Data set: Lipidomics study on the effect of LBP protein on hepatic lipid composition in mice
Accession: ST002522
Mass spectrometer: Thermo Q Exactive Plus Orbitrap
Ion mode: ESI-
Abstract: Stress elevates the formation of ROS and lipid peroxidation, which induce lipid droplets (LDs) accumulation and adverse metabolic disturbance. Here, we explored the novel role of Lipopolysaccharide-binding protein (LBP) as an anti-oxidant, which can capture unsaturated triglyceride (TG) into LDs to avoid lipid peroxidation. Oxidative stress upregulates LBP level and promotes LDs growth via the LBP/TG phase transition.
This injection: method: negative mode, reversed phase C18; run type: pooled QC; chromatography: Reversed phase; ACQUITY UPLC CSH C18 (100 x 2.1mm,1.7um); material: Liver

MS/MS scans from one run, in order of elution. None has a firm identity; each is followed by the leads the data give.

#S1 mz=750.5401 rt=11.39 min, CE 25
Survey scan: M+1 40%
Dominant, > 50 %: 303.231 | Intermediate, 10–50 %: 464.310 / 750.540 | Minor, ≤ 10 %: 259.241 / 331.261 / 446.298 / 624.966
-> Tentatively the lipid PE O-38:5 (C43H78NO7P, [M-H]-).
Assigned peaks: m/z 259.241 C19H31- | m/z 303.231 C20H31O2- | m/z 331.261 C22H35O2- | m/z 464.310 C23H47NO6P- | m/z 750.540 precursor

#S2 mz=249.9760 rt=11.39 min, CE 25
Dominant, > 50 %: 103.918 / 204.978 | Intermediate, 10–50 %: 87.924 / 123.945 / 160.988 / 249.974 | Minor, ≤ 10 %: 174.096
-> Likely inorganic or metal-containing ion.

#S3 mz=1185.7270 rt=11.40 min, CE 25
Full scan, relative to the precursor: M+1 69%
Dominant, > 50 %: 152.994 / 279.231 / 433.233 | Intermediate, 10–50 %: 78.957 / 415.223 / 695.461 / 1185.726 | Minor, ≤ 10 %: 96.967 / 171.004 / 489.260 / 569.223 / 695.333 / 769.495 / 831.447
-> Ion C63H111O16P2-, likely [M-H]- of C63H112O16P2; structure open.
Candidates for C63H112O16P2 [M-H]-, with the chance of each: CCCCCC=CCC=CCCCCCCCC(=O)OCC(O)COP(=O)(O)OCC(O)COP(=O)(O)OCC(COC(=O)CCCCCCCC=CCC=CCCCCC)OC(=O)CCCCCCCC=CCC=CCCCCC (43%) | 1,2,2'-trilinoleoyl-,1'-monolysocardiolipin, CCCCCC=CCC=CCCCCCCCC(=O)OCC(COP(=O)(O)OCC(O)COP(=O)(O)OCC(CO)OC(=O)CCCCCCCC=CCC=CCCCCC)OC(=O)CCCCCCCC=CCC=CCCCCC (15%) | none of these (42%)
Assigned peaks: m/z 152.994 C3H6O5P- | m/z 279.231 C18H31O2- | m/z 415.223 C21H36O6P- | m/z 433.233 C21H38O7P- | m/z 695.461 C39H68O8P- | m/z 1185.726 precursor

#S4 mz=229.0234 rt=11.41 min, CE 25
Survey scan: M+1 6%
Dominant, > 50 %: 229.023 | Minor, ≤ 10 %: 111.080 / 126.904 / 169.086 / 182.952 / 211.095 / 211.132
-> Likely inorganic or metal-containing ion. This scan alone may not settle the call.

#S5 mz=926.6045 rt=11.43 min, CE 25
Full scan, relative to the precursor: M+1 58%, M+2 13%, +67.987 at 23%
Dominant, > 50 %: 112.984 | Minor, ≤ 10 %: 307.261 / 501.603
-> Tentative composition C48H90NNaO12P-. Another ion of the same compound would help confirm this. Much of the strong signal is not assigned to this ion.

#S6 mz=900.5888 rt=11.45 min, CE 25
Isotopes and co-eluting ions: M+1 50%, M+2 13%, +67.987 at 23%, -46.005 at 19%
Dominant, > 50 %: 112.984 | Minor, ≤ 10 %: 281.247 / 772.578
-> Tentative composition C48H87NO12P-. Another ion of the same compound would help confirm this. Much of the strong signal is not assigned to this ion.

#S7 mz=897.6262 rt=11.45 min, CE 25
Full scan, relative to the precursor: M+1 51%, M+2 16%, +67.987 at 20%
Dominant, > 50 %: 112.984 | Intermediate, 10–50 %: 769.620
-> Tentative composition C47H91N2NaO10P-. Another ion of the same compound would help confirm this.
Assigned peaks: m/z 112.984 C2H2NaO4-

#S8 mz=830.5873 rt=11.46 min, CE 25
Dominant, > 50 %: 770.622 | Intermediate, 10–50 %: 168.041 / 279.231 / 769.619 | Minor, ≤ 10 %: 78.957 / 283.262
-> The ion is C45H85NO10P-. This scan alone may not settle the call. The spectrum may be mixed.

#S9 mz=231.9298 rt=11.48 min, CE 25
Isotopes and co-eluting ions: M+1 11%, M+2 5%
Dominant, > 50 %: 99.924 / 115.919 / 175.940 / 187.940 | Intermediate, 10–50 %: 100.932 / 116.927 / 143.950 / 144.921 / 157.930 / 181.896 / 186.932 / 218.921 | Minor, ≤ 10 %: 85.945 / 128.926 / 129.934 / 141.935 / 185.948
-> Likely inorganic or metal-containing ion.

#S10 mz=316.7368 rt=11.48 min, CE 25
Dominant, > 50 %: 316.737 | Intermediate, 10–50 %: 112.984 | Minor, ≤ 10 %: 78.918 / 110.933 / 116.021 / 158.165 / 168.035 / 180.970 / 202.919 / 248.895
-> Likely inorganic or metal-containing ion.

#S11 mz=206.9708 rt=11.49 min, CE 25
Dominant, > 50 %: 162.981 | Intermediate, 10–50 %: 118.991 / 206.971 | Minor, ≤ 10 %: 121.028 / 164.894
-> Likely inorganic or metal-containing ion. This scan alone may not settle the call.

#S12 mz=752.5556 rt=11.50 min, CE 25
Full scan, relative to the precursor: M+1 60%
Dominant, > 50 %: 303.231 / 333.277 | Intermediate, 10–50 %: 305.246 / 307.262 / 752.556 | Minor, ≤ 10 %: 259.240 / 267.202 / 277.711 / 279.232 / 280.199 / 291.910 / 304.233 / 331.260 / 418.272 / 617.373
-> Ion C43H79NO7P-, likely [M-H]- of C43H80NO7P; structure open. Likely class: Glycerophospholipids. This scan alone may not settle the call.
Assigned peaks: m/z 279.232 C18H31O2- | m/z 303.231 C20H31O2- | m/z 305.246 C20H33O2- | m/z 307.262 C20H35O2- | m/z 333.277 C22H37O2- | m/z 752.556 precursor

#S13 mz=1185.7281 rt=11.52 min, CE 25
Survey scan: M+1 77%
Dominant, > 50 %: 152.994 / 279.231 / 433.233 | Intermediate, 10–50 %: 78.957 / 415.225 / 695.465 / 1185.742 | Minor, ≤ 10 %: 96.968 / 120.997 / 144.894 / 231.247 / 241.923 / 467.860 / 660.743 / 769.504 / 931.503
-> Ion C63H111O16P2-, likely [M-H]- of C63H112O16P2; structure open.
Candidates for C63H112O16P2 [M-H]-, with the chance of each: CCCCCC=CCC=CCCCCCCCC(=O)OCC(O)COP(=O)(O)OCC(O)COP(=O)(O)OCC(COC(=O)CCCCCCCC=CCC=CCCCCC)OC(=O)CCCCCCCC=CCC=CCCCCC (43%) | 1,2,2'-trilinoleoyl-,1'-monolysocardiolipin, CCCCCC=CCC=CCCCCCCCC(=O)OCC(COP(=O)(O)OCC(O)COP(=O)(O)OCC(CO)OC(=O)CCCCCCCC=CCC=CCCCCC)OC(=O)CCCCCCCC=CCC=CCCCCC (15%) | none of these (42%)
Assigned peaks: m/z 152.994 C3H6O5P- | m/z 279.231 C18H31O2- | m/z 415.225 C28H31O3- | m/z 433.233 C21H38O7P- | m/z 931.503 C47H81O14P2-

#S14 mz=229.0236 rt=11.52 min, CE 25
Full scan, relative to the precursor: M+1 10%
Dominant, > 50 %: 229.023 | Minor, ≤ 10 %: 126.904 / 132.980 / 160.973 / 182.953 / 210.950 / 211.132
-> Likely inorganic or metal-containing ion.

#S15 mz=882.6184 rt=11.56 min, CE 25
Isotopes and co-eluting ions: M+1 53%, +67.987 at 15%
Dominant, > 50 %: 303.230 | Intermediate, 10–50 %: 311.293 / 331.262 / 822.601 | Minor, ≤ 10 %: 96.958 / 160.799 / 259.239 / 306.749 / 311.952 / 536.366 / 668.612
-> Tentatively the lipid PC 40:4 (C48H88NO8P, [M+HCOO]-).
Assigned peaks: m/z 303.230 C20H31O2- | m/z 311.293 C20H39O2- | m/z 331.262 C22H35O2- | m/z 536.366 C27H55NO7P-
